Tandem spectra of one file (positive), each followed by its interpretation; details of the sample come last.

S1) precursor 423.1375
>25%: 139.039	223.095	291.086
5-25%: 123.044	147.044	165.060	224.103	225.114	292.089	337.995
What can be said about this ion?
Small ions: 139.039 C7H7O3+, 123.044 C7H7O2+. It comes off at 92 s.

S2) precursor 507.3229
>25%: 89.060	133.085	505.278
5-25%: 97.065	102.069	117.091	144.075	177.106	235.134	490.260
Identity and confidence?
Small ions: 97.065 C6H9O+, 89.060 C4H9O2+. Often a marker: 89.060 (polyethylene glycol unit); isomers are possible. It comes off at 235 s.

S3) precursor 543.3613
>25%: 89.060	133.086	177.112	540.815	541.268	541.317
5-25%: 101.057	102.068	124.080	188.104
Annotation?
Small ions: 89.060 C4H9O2+. Often a marker: 89.060 (polyethylene glycol unit); isomers are possible. It comes off at 256 s.

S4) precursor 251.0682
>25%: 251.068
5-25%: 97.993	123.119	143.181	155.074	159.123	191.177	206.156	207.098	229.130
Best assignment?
The ion is C14H12NaO3+. Another ion of the same compound would help confirm this. It comes off at 279 s.

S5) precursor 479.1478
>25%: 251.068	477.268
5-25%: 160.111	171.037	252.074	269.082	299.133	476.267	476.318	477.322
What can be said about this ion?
Best ion formula, uncertain: C28H24NaO6+. A better scan would help confirm this. Estimated probability 0.87. It comes off at 281 s.
Fragment ions: 251.068 C14H12NaO3+; 269.082 C16H13O4+

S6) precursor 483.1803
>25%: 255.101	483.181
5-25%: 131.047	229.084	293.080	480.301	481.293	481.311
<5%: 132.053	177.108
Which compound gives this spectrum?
Not annotated. It comes off at 309 s.

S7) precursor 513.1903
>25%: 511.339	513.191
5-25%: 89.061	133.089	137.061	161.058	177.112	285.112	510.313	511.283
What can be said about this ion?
Small ions: 137.061 C8H9O2+, 89.061 C4H9O2+. Often a marker: 89.061 (polyethylene glycol unit); isomers are possible. It comes off at 312 s.
